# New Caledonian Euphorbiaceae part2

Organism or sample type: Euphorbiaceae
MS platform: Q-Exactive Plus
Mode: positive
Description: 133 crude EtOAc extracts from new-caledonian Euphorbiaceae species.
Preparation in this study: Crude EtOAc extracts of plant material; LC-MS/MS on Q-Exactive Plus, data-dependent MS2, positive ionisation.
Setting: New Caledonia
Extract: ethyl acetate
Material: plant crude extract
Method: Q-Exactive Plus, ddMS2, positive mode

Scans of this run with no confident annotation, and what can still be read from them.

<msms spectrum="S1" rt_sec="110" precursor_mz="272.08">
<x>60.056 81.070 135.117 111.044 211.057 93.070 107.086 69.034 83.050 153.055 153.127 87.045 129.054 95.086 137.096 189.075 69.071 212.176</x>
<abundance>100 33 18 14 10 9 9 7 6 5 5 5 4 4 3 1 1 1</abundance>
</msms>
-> Low-mass fragments fit 111.044 C6H7O2+, 93.070 C7H9+, 81.070 C6H9+. No formula scored well. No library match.

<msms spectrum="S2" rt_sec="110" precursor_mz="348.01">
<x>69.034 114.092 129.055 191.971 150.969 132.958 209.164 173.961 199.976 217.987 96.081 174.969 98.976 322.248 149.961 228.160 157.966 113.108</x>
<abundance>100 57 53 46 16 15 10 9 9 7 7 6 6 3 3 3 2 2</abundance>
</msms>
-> Low-mass fragments fit 129.055 C6H9O3+, 114.092 C6H12NO+, 69.034 C4H5O+. No formula scored well. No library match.

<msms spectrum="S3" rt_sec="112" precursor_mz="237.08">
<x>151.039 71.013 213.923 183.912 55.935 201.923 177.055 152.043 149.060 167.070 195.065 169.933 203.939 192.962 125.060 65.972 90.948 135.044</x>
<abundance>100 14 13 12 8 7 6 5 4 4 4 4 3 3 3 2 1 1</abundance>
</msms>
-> Low-mass fragments fit 71.013 C3H3O2+. No formula scored well. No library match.

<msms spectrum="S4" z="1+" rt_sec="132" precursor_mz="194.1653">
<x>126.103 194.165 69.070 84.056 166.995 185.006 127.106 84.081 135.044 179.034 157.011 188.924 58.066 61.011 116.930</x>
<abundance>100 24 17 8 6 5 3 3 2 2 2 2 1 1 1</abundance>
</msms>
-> Low-mass fragments fit 126.103 C6H12N3+, 69.070 C5H9+. No formula scored well. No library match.

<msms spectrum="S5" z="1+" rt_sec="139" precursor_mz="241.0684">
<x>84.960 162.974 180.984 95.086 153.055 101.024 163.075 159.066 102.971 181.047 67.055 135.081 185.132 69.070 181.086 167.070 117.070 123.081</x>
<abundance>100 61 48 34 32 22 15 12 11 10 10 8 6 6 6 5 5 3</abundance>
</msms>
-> Low-mass fragments fit 159.066 C7H11O4+, 101.024 C4H5O3+, 67.055 C5H7+. No formula scored well. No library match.

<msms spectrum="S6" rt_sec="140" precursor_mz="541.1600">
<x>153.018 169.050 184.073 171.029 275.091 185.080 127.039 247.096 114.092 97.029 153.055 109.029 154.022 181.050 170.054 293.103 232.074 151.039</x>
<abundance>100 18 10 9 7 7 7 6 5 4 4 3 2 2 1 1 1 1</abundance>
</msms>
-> Low-mass fragments fit 127.039 C6H7O3+. No formula scored well. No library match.

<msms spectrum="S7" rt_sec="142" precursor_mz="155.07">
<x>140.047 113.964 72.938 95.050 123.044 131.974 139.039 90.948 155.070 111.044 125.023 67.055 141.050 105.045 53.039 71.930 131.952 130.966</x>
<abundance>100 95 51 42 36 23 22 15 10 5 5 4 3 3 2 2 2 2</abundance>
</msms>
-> Low-mass fragments fit 139.039 C7H7O3+, 123.044 C7H7O2+, 95.050 C6H7O+. No formula scored well. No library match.

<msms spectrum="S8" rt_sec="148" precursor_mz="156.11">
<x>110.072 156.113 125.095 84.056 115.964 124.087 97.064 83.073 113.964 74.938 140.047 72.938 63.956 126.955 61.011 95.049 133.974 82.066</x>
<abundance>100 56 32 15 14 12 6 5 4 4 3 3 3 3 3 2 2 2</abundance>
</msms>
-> No formula scored well. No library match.

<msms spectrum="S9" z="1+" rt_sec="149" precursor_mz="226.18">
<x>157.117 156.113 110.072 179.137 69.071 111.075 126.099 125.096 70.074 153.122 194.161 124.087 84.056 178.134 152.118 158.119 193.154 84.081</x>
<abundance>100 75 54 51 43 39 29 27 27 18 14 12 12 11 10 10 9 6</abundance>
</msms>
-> Low-mass fragments fit 156.113 C7H14N3O+, 152.118 C8H14N3+, 69.071 C5H9+. No formula scored well. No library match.

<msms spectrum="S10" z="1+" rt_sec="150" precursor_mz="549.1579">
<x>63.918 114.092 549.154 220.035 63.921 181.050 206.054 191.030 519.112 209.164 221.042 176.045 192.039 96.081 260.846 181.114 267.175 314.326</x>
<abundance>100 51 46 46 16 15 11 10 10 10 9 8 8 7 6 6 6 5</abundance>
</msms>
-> Low-mass fragments fit 114.092 C6H12NO+, 96.081 C6H10N+. No formula scored well. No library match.

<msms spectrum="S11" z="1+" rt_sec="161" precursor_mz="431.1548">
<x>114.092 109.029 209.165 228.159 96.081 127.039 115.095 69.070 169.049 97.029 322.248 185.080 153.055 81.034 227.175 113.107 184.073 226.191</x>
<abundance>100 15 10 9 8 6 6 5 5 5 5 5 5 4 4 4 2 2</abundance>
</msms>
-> Low-mass fragments fit 114.092 C6H12NO+, 109.029 C6H5O2+, 96.081 C6H10N+. No formula scored well. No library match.

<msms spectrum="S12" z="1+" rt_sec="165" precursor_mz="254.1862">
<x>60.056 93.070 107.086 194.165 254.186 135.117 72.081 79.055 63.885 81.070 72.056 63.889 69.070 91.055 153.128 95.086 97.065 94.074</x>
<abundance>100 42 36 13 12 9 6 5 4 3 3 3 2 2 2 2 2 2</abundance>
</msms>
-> Low-mass fragments fit 107.086 C8H11+, 93.070 C7H9+, 72.081 C4H10N+. No formula scored well. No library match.

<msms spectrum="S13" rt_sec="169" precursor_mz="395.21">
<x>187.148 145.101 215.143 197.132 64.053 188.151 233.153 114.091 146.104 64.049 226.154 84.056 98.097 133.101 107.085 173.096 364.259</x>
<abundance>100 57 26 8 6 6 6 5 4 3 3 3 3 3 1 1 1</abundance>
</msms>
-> Low-mass fragments fit 114.091 C6H12NO+. No formula scored well. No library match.

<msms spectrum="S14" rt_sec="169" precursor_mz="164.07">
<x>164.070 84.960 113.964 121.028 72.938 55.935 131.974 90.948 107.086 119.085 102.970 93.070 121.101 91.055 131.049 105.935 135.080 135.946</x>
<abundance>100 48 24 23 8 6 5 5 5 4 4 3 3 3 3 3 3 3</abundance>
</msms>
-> Low-mass fragments fit 93.070 C7H9+, 91.055 C7H7+. No formula scored well. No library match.

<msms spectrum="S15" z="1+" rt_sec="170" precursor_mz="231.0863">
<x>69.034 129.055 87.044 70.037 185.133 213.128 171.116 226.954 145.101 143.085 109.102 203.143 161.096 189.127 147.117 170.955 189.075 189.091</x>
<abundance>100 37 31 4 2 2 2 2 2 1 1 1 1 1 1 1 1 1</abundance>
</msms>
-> Low-mass fragments fit 87.044 C4H7O2+, 69.034 C4H5O+. No formula scored well. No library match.

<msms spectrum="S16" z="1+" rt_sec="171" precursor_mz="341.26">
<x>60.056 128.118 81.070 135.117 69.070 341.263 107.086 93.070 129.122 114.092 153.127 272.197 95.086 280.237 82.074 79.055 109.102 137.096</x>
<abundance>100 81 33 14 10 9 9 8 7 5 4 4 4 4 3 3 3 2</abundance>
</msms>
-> Low-mass fragments fit 128.118 C6H14N3+, 81.070 C6H9+, 69.070 C5H9+. No formula scored well. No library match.

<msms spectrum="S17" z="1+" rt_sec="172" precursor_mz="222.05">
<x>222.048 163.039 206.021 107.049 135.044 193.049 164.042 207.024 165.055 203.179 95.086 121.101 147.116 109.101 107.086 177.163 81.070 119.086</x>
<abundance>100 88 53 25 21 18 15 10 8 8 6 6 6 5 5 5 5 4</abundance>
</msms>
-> No formula scored well. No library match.

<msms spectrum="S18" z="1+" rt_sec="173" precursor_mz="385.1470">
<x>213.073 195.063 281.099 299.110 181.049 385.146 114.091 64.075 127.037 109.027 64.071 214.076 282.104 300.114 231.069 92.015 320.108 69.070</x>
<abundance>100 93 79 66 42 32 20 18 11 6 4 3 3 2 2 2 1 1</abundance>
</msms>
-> Low-mass fragments fit 114.091 C6H12NO+. No formula scored well. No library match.

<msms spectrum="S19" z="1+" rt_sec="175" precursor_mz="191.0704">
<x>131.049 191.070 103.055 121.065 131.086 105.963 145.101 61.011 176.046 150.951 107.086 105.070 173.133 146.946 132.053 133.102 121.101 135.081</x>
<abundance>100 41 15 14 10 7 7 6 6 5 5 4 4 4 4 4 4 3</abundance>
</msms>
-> Low-mass fragments fit 131.086 C10H11+, 121.065 C8H9O+, 103.055 C8H7+. No formula scored well. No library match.

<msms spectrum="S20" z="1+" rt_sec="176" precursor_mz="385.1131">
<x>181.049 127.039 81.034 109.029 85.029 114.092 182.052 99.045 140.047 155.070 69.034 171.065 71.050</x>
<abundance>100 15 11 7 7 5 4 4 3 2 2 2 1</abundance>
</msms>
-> Low-mass fragments fit 127.039 C6H7O3+, 109.029 C6H5O2+, 81.034 C5H5O+. No formula scored well. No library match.

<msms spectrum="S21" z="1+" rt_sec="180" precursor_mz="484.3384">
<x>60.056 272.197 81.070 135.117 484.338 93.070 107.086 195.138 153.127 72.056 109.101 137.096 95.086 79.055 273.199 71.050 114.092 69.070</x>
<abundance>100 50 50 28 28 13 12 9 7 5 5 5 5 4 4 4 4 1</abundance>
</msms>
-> Low-mass fragments fit 107.086 C8H11+, 93.070 C7H9+, 81.070 C6H9+. No formula scored well. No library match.

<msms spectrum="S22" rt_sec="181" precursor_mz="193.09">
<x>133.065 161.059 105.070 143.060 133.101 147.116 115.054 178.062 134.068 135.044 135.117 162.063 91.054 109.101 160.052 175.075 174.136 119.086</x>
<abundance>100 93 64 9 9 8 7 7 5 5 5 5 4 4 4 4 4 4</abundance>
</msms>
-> No formula scored well. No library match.

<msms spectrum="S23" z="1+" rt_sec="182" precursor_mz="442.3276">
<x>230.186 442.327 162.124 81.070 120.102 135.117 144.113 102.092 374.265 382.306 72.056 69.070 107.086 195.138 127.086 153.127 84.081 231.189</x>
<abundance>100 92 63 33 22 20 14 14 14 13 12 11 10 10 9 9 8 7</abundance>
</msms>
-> Low-mass fragments fit 162.124 C6H16N3O2+, 120.102 C5H14NO2+, 81.070 C6H9+. No formula scored well. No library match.

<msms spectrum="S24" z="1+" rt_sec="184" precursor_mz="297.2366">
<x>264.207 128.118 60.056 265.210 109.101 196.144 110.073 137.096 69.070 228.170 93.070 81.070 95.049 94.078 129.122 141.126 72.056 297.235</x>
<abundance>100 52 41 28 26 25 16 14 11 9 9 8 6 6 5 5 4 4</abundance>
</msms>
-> Low-mass fragments fit 128.118 C6H14N3+, 109.101 C8H13+, 69.070 C5H9+. No formula scored well. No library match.

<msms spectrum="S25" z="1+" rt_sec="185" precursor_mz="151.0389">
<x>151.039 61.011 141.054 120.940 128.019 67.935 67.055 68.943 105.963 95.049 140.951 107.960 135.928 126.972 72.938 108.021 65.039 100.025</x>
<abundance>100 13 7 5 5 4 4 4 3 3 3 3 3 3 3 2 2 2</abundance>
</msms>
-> Low-mass fragments fit 95.049 C6H7O+, 67.055 C5H7+, 65.039 C5H5+. No formula scored well. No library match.
